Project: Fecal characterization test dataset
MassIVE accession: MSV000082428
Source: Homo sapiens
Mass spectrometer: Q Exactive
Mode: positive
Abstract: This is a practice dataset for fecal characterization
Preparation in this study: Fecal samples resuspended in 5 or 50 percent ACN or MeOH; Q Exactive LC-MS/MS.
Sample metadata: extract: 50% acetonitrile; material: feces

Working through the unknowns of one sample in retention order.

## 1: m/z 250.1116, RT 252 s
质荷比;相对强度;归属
182.049;100;C6H8N5S+ loss of C5H8
250.112;45;C11H16N5S+ precursor
194.049;20;C7H8N5S+ loss of C4H8
69.070;13;C5H9+
134.046;5;C5H4N5+
165.023;3;
81.070;2;
95.085;2;
183.053;2;
93.070;2;
107.086;2;
Annotation?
[M+H]+ of C11H15N5S; best candidate, uncertain: N-(3-methylbut-2-enyl)-2-methylsulfanyl-7H-purin-6-amine, CSc1nc(NCC=C(C)C)c2[nH]cnc2n1. (p = 0.61).
Ranked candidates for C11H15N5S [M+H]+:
0.61 N-(3-methylbut-2-enyl)-2-methylsulfanyl-7H-purin-6-amine, CSc1nc(NCC=C(C)C)c2[nH]cnc2n1
0.39 none of these

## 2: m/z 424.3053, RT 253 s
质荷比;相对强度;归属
371.258;100;C24H35O3+ loss of 2 H2O + NH3
353.248;36;C24H33O2+ loss of H9NO3
372.261;13;
335.237;13;C24H31O+ loss of H11NO4
354.251;5;
424.308;4;C24H42NO5+ precursor
211.148;3;
229.159;3;
159.117;3;
389.269;2;
119.086;2;
Best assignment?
[M+NH4]+ of C24H38O5; probably 3-Dehydrocholic acid, CC(CCC(=O)O)C1CCC2C3C(O)CC4CC(=O)CCC4(C)C3CC(O)C12C or a near isomer. (p = 0.88).
Ranked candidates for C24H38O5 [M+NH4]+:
0.39 3-Dehydrocholic acid, CC(CCC(=O)O)C1CCC2C3C(O)CC4CC(=O)CCC4(C)C3CC(O)C12C
0.61 none of these

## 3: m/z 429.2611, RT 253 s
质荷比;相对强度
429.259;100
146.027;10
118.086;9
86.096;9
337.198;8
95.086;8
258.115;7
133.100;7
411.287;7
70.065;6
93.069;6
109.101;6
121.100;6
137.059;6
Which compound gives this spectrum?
Fragments with one fitting formula: 133.100 C10H13+, 118.086 C5H12NO2+, 109.101 C8H13+, 95.086 C7H11+, 93.069 C7H9+, 86.096 C5H12N+, 70.065 C4H8N+. Possible markers: 86.096 (leucine or isoleucine immonium), 70.065 (proline immonium). No formula scored well. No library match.

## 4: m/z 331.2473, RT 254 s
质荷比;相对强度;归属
161.133;100;C12H17+
135.117;79;C10H15+
184.133;72;
121.101;68;C9H13+
81.070;60;C6H9+
147.117;57;C11H15+
107.085;54;C8H11+
95.086;54;C7H11+
158.154;52;
119.085;50;C9H11+
133.100;49;C10H13+
313.213;47;
145.102;46;C11H13+
67.055;45;C5H7+
What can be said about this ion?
Tentatively the lipid FA 18:1;O3 (C18H34O5, [M+H]+). (p = 0.52)

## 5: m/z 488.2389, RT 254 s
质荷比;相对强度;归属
182.081;100;C9H12NO3+
295.165;88;C15H23N2O4+
154.086;61;C8H12NO2+
86.096;51;C5H12N+
120.081;21;C8H10N+
249.160;21;C14H21N2O2+
210.076;20;C10H12NO4+
267.170;19;C14H23N2O3+
138.055;19;C7H8NO2+
323.160;16;C16H23N2O5+
166.086;14;C9H12NO2+
85.029;13;C4H5O2+
184.097;12;C9H14NO3+
121.101;11;C9H13+
Annotation?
Ion formula probably C25H34N3O7+. (p = 0.54)

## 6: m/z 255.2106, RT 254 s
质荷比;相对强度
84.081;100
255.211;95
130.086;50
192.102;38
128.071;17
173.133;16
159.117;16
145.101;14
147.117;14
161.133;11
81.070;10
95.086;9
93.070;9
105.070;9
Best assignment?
Fragments with one fitting formula: 173.133 C13H17+, 161.133 C12H17+, 159.117 C12H15+, 147.117 C11H15+, 145.101 C11H13+, 105.070 C8H9+, 95.086 C7H11+, 93.070 C7H9+, 81.070 C6H9+. No formula scored well. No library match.

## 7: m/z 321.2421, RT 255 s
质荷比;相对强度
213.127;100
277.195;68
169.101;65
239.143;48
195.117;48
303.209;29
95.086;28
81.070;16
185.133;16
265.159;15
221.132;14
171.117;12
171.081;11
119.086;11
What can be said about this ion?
Ion formula probably C20H33O3+. Some main peaks are unassigned, so the spectrum may be mixed.

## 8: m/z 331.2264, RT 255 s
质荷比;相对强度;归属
315.049;100;
331.227;51;C21H31O3+ precursor
260.038;44;
161.133;33;C12H17+
109.101;30;C8H13+
313.216;30;C21H29O2+ loss of H2O
316.055;29;
147.117;28;C11H15+
135.117;24;C10H15+
270.052;23;
133.101;20;C10H13+
93.070;18;C7H9+
81.070;17;C6H9+
175.148;17;C13H19+
What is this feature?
Composition C21H31O3+; not identified further. (p = 0.98)

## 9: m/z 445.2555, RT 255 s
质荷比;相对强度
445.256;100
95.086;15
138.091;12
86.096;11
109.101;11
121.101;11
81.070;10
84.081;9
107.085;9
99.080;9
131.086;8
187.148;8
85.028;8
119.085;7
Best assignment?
Fragments with one fitting formula: 138.091 C8H12NO+, 131.086 C10H11+, 121.101 C9H13+, 119.085 C9H11+, 109.101 C8H13+, 107.085 C8H11+, 99.080 C6H11O+, 95.086 C7H11+, 86.096 C5H12N+, 85.028 C4H5O2+, 84.081 C5H10N+, 81.070 C6H9+. Possible markers: 86.096 (leucine or isoleucine immonium), 84.081 (lysine or pipecolate immonium). No formula scored well. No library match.

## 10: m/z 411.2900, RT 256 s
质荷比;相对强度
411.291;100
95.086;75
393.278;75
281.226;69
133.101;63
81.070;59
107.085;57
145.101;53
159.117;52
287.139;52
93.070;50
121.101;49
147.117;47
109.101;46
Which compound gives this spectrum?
Fragments with one fitting formula: 159.117 C12H15+, 147.117 C11H15+, 145.101 C11H13+, 133.101 C10H13+, 121.101 C9H13+, 109.101 C8H13+, 107.085 C8H11+, 95.086 C7H11+, 93.070 C7H9+, 81.070 C6H9+. No formula scored well. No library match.

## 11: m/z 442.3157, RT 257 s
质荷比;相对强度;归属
371.258;100;C24H35O3+ loss of H9NO3
177.055;31;C10H9O3+
389.269;26;C24H37O4+ loss of 2 H2O + NH3
353.247;17;C24H33O2+ loss of H11NO4
372.262;10;
159.116;9;C12H15+
145.028;9;C9H5O2+
81.070;8;C6H9+
121.102;8;C9H13+
95.086;7;C7H11+
213.164;7;C16H21+
119.086;7;C9H11+
107.086;6;C8H11+
93.070;6;C7H9+
What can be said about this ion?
Tentatively alpha-Phocaecholic acid, CC(CC(O)C(=O)O)C1CCC2C3C(O)CC4CC(O)CCC4(C)C3CC(O)C12C or a related isomer (C24H40O6, [M+NH4]+). (p = 0.51).
Ranked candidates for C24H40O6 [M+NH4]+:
0.30 alpha-Phocaecholic acid, CC(CC(O)C(=O)O)C1CCC2C3C(O)CC4CC(O)CCC4(C)C3CC(O)C12C
0.11 CC(CC(O)C(=O)O)C1CC(O)C2C3C(O)CC4CC(O)CCC4(C)C3CCC12C
0.08 1b,3a,7b-Trihydroxy-5b-cholanoic acid, CC12CCC3C(C(O)CC4CC(O)CC(O)C43C)C1CCC2C(O)CCCC(=O)O
0.04 CC(CCC(=O)O)C1CCC2C3C(O)CC4CC(O)CCC4(CO)C3CC(O)C12C
0.03 CC(CCC(=O)O)C1(O)CCC2C3C(O)CC4CC(O)CCC4(C)C3CC(O)C21C
0.44 none of these

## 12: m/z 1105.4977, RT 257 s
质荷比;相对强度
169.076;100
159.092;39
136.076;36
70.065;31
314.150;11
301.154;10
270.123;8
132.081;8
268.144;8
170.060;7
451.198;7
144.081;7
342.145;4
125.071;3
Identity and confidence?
Fragments with one fitting formula: 159.092 C10H11N2+, 144.081 C10H10N+, 136.076 C8H10NO+, 132.081 C9H10N+, 70.065 C4H8N+. Possible markers: 159.092 (tryptophan immonium), 136.076 (tyrosine immonium), 70.065 (proline immonium). No formula scored well. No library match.

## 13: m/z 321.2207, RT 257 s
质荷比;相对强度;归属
321.221;100;C23H29O+ precursor
95.085;79;C7H11+
81.070;78;C6H9+
213.127;78;C15H17O+
109.101;70;C8H13+
107.086;65;C8H11+
169.101;55;C13H13+
277.194;49;
121.101;49;C9H13+
93.070;47;C7H9+
153.091;45;
195.117;43;C15H15+
303.231;43;
69.070;43;C5H9+
Which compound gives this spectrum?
Ion formula probably C23H29O+. A better scan would help confirm this. (p = 0.73)

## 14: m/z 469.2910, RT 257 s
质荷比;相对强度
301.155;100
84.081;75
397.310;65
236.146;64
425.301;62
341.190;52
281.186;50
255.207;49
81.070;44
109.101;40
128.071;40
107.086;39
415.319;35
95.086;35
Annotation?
Neutral losses: CO2 to 425.301. Fragments with one fitting formula: 128.071 C6H10NO2+, 109.101 C8H13+, 107.086 C8H11+, 95.086 C7H11+, 84.081 C5H10N+, 81.070 C6H9+. Possible markers: 84.081 (lysine or pipecolate immonium). No formula scored well. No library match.

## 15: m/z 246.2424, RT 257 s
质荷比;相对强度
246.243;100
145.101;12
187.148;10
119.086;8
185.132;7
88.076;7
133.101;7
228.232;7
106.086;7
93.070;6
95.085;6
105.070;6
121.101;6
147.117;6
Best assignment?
Ion formula probably C14H32NO2+.

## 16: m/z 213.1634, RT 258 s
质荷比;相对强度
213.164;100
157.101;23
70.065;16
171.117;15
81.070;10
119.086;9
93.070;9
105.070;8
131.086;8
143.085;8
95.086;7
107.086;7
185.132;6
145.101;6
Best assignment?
Neutral losses: C2H4 to 185.132, C3H6 to 171.117, C4H8 to 157.101, C5H8 to 145.101. Fragments with one fitting formula: 171.117 C13H15+, 157.101 C12H13+, 145.101 C11H13+, 143.085 C11H11+, 131.086 C10H11+, 119.086 C9H11+, 107.086 C8H11+, 105.070 C8H9+, 95.086 C7H11+, 93.070 C7H9+, 81.070 C6H9+. No formula scored well. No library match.

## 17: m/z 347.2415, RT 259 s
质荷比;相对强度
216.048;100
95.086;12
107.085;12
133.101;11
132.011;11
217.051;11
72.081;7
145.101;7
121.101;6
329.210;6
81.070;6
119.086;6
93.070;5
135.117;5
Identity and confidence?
Ion formula probably C18H35O6+. A better scan would help confirm this. Some main peaks are unassigned, so the spectrum may be mixed.

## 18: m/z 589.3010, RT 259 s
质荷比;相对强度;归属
464.218;100;C26H30N3O5+
346.191;52;C22H24N3O+
465.224;49;C26H31N3O5+•
348.207;39;C22H26N3O+
333.183;26;C21H23N3O+•
406.212;24;C24H28N3O3+
589.301;17;C33H41N4O6+ precursor
299.138;16;C17H19N2O3+
421.235;15;
392.197;14;C23H26N3O3+
466.232;13;C26H32N3O5+
405.203;9;C21H29N2O6+
301.155;8;C17H21N2O3+
347.195;7;
Annotation?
Likely formula C33H40N4O6 ([M+H]+, ion C33H41N4O6+). Likely class: Tetrapyrroles and derivatives. (p = 0.84).
Ranked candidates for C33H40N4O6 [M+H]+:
0.10 CC=C1C(=CC2=NC(=Cc3[nH]c(CC4NC(=O)C(CC)=C4C)c(C)c3CCC(=O)O)C(CCC(=O)O)=C2C)NC(=O)C1C (in silico)
0.90 none of these

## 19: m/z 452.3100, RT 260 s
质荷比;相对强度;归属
452.313;100;C24H42N3O5+ precursor
110.071;57;C5H8N3+
156.077;28;C6H10N3O2+
406.306;22;C23H40N3O3+ loss of CH2O2
81.070;13;C6H9+
123.055;9;C6H7N2O+
93.070;8;C7H9+
95.049;8;C6H7O+
71.086;7;C5H11+
95.086;7;C7H11+
109.101;7;C8H13+
107.085;7;C8H11+
95.060;6;C5H7N2+
145.101;6;C11H13+
Identity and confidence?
Likely formula C24H41N3O5 ([M+H]+, ion C24H42N3O5+). A better scan would help confirm this. (p = 0.83).
Ranked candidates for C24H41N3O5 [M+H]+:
0.17 O=C(O)CCCCCCCCCCCCCCCCC(=O)NC(Cc1cnc[nH]1)C(=O)O (in silico)
0.83 none of these

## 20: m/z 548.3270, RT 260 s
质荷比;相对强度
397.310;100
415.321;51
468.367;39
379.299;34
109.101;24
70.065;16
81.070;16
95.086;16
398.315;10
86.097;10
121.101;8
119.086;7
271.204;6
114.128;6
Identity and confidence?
Composition C27H50NO8S+; not identified further.

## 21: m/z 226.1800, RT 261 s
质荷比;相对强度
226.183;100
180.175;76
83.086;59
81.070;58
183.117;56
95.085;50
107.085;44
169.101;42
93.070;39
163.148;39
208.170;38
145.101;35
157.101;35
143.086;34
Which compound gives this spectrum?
Neutral losses: H2O to 208.170, CH2O2 to 180.175. Ranked ion formulas (unconfirmed): C13H24NO2+ (75% of fragment height). Under C13H24NO2+: peaks explained: 208.170 C13H22NO+, 180.175 C12H22N+, 163.148 C12H19+, 145.101 C11H13+, 107.085 C8H11+, 95.085 C7H11+, 93.070 C7H9+, 83.086 C6H11+, 81.070 C6H9+. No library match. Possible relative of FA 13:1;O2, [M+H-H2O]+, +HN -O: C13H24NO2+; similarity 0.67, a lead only.

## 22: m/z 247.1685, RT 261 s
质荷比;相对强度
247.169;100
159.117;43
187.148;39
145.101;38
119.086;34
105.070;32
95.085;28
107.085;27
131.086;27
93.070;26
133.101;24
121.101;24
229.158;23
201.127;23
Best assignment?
Neutral losses: H2O to 229.158, C2H6O to 201.127, C2H4O2 to 187.148. Fragments with one fitting formula: 159.117 C12H15+, 145.101 C11H13+, 133.101 C10H13+, 131.086 C10H11+, 121.101 C9H13+, 119.086 C9H11+, 107.085 C8H11+, 105.070 C8H9+, 95.085 C7H11+, 93.070 C7H9+. No formula scored well. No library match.

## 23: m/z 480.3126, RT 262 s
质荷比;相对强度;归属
108.048;100;C3H10NOS+
380.295;73;C26H38NO+
337.252;61;C24H33O+
104.107;59;C5H14NO+
444.294;45;C27H42NO2S+ loss of 2 H2O
319.241;28;C24H31+
480.309;27;C27H46NO4S+ precursor
98.060;24;C5H8NO+
184.073;24;C9H12O4+•
398.306;18;C26H40NO2+ loss of CH6O2S
213.164;12;C16H21+
75.027;12;C3H7S+
227.143;12;C16H19O+
209.133;12;C16H17+
Identity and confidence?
Ion formula probably C27H46NO4S+. (p = 0.69).
Ranked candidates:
0.11 CC(CCC(=O)NCCS(C)=O)C1CCC2C3C=CC4CC(O)CCC4(C)C3CC(O)C12C as [M+H]+ (in silico)
0.05 CC(CCC(=O)NCCS(C)=O)C1CCC2C3C(O)CC4CC(O)CCC4(C)C3CC(O)C12C as [M+H-H2O]+
0.04 CC(CCC(=O)NCCS(C)=O)C1CCC2C3C(O)CC4CC(=O)CCC4(C)C3CCC12C as [M+H]+ (in silico)
0.80 none of these

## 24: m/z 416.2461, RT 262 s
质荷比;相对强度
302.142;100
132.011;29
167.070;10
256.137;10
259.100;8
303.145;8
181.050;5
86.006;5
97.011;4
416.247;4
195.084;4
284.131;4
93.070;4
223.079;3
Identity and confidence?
Ranked ion formulas (unconfirmed): C21H38NO5S+ (95% of fragment height). Top candidate: [M+H]+ of C21H37NO5S. Under C21H38NO5S+: peaks explained: 302.142 C14H24NO4S+, 284.131 C14H22NO3S+, 259.100 C12H19O4S+, 256.137 C13H22NO2S+, 195.084 C11H15OS+, 181.050 C9H9O4+, 167.070 C9H11O3+, 132.011 C4H6NO2S+, 97.011 C5H5S+, 86.006 C3H4NS+. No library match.

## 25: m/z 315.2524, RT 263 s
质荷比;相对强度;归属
60.045;100;
85.029;80;C4H5O2+
95.085;53;C7H11+
81.070;47;C6H9+
107.086;36;C8H11+
283.096;35;
109.101;34;C8H13+
105.070;33;C8H9+
133.101;33;C10H13+
162.055;29;
121.101;26;C9H13+
67.055;26;C5H7+
159.117;26;C12H15+
145.101;25;C11H13+
Identity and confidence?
Likely formula C18H34O4 ([M+H]+, ion C18H35O4+). (p = 0.83)

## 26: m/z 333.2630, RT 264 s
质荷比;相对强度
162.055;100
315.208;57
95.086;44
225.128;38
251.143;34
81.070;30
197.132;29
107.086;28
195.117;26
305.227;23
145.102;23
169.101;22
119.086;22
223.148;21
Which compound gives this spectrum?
Composition C18H37O5+; not identified further. This ion alone may not settle the call.

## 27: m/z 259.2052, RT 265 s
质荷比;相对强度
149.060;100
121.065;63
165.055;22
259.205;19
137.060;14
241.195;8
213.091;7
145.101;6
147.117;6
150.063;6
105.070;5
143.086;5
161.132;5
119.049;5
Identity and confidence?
Ion formula probably C18H27O+. Some main peaks are unassigned, so the spectrum may be mixed.

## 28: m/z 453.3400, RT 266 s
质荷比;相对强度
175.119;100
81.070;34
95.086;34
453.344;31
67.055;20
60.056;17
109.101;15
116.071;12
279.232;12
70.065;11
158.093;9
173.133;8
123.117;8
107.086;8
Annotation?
Fragments with one fitting formula: 173.133 C13H17+, 158.093 C6H12N3O2+, 123.117 C9H15+, 116.071 C5H10NO2+, 109.101 C8H13+, 107.086 C8H11+, 95.086 C7H11+, 81.070 C6H9+, 70.065 C4H8N+, 67.055 C5H7+. No formula scored well. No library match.

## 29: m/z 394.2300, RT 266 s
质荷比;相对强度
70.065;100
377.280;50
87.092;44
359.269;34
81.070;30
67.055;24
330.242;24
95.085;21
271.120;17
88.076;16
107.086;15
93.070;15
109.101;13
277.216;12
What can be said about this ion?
Fragments with one fitting formula: 109.101 C8H13+, 107.086 C8H11+, 95.085 C7H11+, 93.070 C7H9+, 88.076 C4H10NO+, 87.092 C4H11N2+, 81.070 C6H9+, 70.065 C4H8N+, 67.055 C5H7+. Possible markers: 70.065 (proline immonium). No formula scored well. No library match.
